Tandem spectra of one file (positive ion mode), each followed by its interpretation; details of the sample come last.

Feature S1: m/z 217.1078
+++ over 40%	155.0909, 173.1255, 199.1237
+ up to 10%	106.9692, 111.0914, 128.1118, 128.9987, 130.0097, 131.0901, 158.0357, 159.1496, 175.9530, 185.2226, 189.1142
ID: Small ions: 111.0914 C6H11N2+. No formula scored well. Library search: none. tR 3.3 min.

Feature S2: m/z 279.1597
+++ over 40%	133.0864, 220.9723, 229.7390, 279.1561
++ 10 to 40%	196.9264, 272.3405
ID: Tentative composition C16H23O4+. tR 3.4 min.

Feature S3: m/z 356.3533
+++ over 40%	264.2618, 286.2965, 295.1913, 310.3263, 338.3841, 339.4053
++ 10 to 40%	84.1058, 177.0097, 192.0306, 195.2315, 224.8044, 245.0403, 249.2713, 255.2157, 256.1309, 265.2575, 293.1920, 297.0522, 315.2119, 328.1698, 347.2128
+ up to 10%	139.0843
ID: Tentative composition C22H46NO2+. A better scan would help confirm this. Much of the strong signal is not assigned to this ion. tR 3.4 min.

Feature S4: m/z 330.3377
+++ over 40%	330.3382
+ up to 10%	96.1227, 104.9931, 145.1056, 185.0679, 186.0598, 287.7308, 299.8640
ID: Tentative composition C20H44NO2+. A better scan would help confirm this. tR 3.5 min.

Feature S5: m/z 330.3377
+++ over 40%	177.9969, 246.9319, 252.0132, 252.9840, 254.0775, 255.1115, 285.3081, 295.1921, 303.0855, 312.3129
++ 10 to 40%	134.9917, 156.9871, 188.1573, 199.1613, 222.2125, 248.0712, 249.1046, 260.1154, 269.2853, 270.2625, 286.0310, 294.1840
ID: Tentative composition C20H44NO2+. A better scan would help confirm this. Much of the strong signal is not assigned to this ion. tR 3.5 min.

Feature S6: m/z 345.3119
+++ over 40%	284.2589 [C17H34NO2+]
++ 10 to 40%	104.9923, 345.3116 [C19H41N2O3+ (precursor)]
+ up to 10%	128.9534, 262.9812, 266.2485 [C17H32NO+]
ID: Tentative composition C19H41N2O3+. (p = 0.54). tR 3.5 min.
Ranked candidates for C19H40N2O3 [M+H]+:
- 13% C[N+](C)([O-])CCCNC(=O)CCCCCCCCCCCCCO (in silico)
- 87% not listed

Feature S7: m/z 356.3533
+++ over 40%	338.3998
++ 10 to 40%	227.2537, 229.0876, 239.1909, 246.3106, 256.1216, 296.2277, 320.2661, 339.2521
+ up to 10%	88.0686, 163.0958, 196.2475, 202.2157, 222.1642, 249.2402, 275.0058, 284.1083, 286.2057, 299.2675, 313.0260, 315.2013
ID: Tentative composition C22H46NO2+. A better scan would help confirm this. Much of the strong signal is not assigned to this ion. tR 3.6 min.

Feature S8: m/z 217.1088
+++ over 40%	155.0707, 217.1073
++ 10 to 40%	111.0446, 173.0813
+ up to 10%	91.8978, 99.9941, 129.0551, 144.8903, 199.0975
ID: Precursor loses H2O to 199.0975. Small ions: 173.0813 C8H13O4+, 155.0707 C8H11O3+, 129.0551 C6H9O3+, 111.0446 C6H7O2+. No formula scored well. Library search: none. tR 3.7 min.

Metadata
Sample origin: Homo sapiens
Acquired on: LTQ Orbitrap Velos
Study design: Lipidomics of human HEK293T cells to see how SARS-CoV-2 changes host lipids. Cells were either infected with SARS-CoV-2 or mock-infected, or transfected with individual viral proteins or an empty vector control.
Treatment: viral protein orf7b plasmid
Strain: HEK293T
Material: cells
Time: 48 h
Study: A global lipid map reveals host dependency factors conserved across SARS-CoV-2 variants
